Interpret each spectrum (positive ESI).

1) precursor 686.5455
133.086, 92 C6H13O3+
134.089, 12
177.112, 100
211.240, 24 C15H31+
221.136, 16 C10H21O5+
239.151, 10 C10H23O6+
265.168, 20
299.295, 17 C19H39O2+
343.320, 19 C21H43O3+
459.282, 33 C20H43O11+
625.489, 11 C33H69O10+ (C2H7NO lost)
669.514, 30 C35H73O11+ (NH3 lost)
670.517, 15
686.538, 46 C35H76NO11+ (precursor)
Assignment: C35H76NO11+; most likely C35H72O11 as [M+NH4]+. No structure assigned. This scan alone may not settle the call. tR 582 s.
Chance of each structure for C35H72O11 [M+NH4]+: 33% CCCCCCCCCCCCCCCOCCOCCOCCOCCOCCOCCOCCOCCOCCOCCO; 67% not listed

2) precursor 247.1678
107.060, 11 C6H7N2+
124.087, 100 C6H10N3+
125.088, 7
148.087, 33 C8H10N3+ (C4H9N3 lost)
149.087, 3
165.112, 12 C8H13N4+ (C4H6N2 lost)
166.118, 2
189.114, 5 C10H13N4+ (C2H6N2 lost)
206.142, 1
Assignment: Tentative composition C12H19N6+. tR 854 s.

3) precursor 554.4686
117.091, 4
133.086, 100
134.091, 6
177.112, 61
178.116, 7
211.241, 14 C15H31+
221.136, 10
239.148, 7 C10H23O6+
283.176, 14 C12H27O7+
327.201, 40 C14H31O8+
328.206, 5
537.435, 16 C29H61O8+ (NH3 lost)
538.448, 5
554.464, 5 C29H64NO8+ (precursor)
Assignment: [M+NH4]+ of C29H60O8; a weak lead is CCCCCCCCCCCCCCCOCCOCCOCCOCCOCCOCCOCCO or something close to it. tR 592 s.
Chance of each structure for C29H60O8 [M+NH4]+: 54% CCCCCCCCCCCCCCCOCCOCCOCCOCCOCCOCCOCCO; 46% not listed

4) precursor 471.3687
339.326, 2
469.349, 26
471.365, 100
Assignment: Tentative composition C27H51O6+. tR 610 s.

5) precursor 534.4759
171.137, 70 C10H19O2+
172.140, 10
185.153, 6 C11H21O2+
186.159, 2
195.120, 3
199.169, 100 C12H23O2+
200.173, 17
Assignment: Tentative composition C30H64NO6+. This scan alone may not settle the call. tR 721 s.

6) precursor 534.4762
171.137, 100 C10H19O2+
172.141, 13
173.140, 2
177.114, 1
185.151, 4 C11H21O2+
195.127, 2
199.168, 47 C12H23O2+
200.171, 10
201.174, 2
Assignment: Tentative composition C30H64NO6+. This scan alone may not settle the call. tR 722 s.

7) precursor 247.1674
107.060, 9 C6H7N2+
124.087, 100 C6H10N3+
125.090, 6
148.087, 29 C8H10N3+ (C4H9N3 lost)
149.089, 2
165.113, 11 C8H13N4+ (C4H6N2 lost)
189.111, 5 C10H13N4+ (C2H6N2 lost)
190.119, 2
206.138, 1
Assignment: Tentative composition C12H19N6+. tR 852 s.

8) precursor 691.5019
131.070, 1 C6H11O3+
133.086, 1 C6H13O3+
177.111, 2
225.255, 1 C16H33+
333.186, 1
377.208, 1
398.257, 1
691.494, 100 C35H72NaO11+ (precursor)
Assignment: C35H72NaO11+; most likely C35H72O11 as [M+Na]+. No structure assigned. This scan alone may not settle the call. tR 579 s.
Chance of each structure for C35H72O11 [M+Na]+: 32% CCCCCCCCCCCCCCCOCCOCCOCCOCCOCCOCCOCCOCCOCCOCCO; 6% CCCCCCCCCCCCCOCCOCCOCCOCCOCCOCCOCCOCCOCCOCCOCC; 3% CCCCCCCCCCCCOCC(C)OCC(C)OCC(C)OCCOCCOCCOCCOCCOCCOCCO; 59% not listed

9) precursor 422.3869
107.067, 4
133.085, 61
134.088, 6
151.096, 22 C6H15O4+
152.100, 6
177.109, 22
195.123, 100 C8H19O5+
196.124, 5
405.355, 9 C23H49O5+ (NH3 lost)
406.361, 7
Assignment: [M+NH4]+ of C23H48O5; a weak lead is 2-[2-[2-(2-pentadecoxyethoxy)ethoxy]ethoxy]ethanol, CCCCCCCCCCCCCCCOCCOCCOCCOCCO or something close to it. Likely class: Organooxygen compounds. tR 598 s.
Chance of each structure for C23H48O5 [M+NH4]+: 70% 2-[2-[2-(2-pentadecoxyethoxy)ethoxy]ethoxy]ethanol, CCCCCCCCCCCCCCCOCCOCCOCCOCCO; 30% not listed

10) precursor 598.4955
117.091, 9 C6H13O2+
133.085, 100
141.163, 7 C10H21+
177.112, 74
211.243, 18 C15H31+
221.137, 10
239.149, 8 C10H23O6+
283.177, 12
299.294, 10 C19H39O2+
327.201, 9 C14H31O8+
371.228, 49 C16H35O9+
581.460, 23 C31H65O9+ (NH3 lost)
582.467, 10
598.489, 11 C31H68NO9+ (precursor)
Assignment: [M+NH4]+ of C31H64O9; a weak lead is CCCCCCCCCCCCCCCOCCOCCOCCOCCOCCOCCOCCOCCO or something close to it. Likely class: Organooxygen compounds. tR 589 s.
Chance of each structure for C31H64O9 [M+NH4]+: 41% CCCCCCCCCCCCCCCOCCOCCOCCOCCOCCOCCOCCOCCO; 59% not listed

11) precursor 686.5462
133.086, 100 C6H13O3+
134.088, 11
177.112, 57
178.115, 8
211.241, 15 C15H31+
221.138, 16 C10H21O5+
265.165, 9 C12H25O6+
299.296, 10 C19H39O2+
309.191, 9 C14H29O7+
343.322, 12 C21H43O3+
459.283, 19 C20H43O11+
669.521, 24 C35H73O11+ (NH3 lost)
670.513, 12 C34H72NO11+ (CH4 lost)
686.543, 21 C35H76NO11+ (precursor)
Assignment: C35H76NO11+; most likely C35H72O11 as [M+NH4]+. No structure assigned. This scan alone may not settle the call. tR 585 s.
Chance of each structure for C35H72O11 [M+NH4]+: 33% CCCCCCCCCCCCCCCOCCOCCOCCOCCOCCOCCOCCOCCOCCOCCO; 67% not listed

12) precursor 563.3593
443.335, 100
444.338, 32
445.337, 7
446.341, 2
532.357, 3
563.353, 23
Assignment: Tentative composition C30H52NaO8+. tR 648 s.
Chance of each structure for C30H52O8 [M+Na]+: 14% CCCCCCCCCCCCCOCCOCCOCCOCCOCCOC(=O)c1ccccc1O (in silico); 86% not listed

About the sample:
Study organism: Homo sapiens
Acquired on: maXis
Material: child mattress dust
Dataset: Mattress Dust
Repository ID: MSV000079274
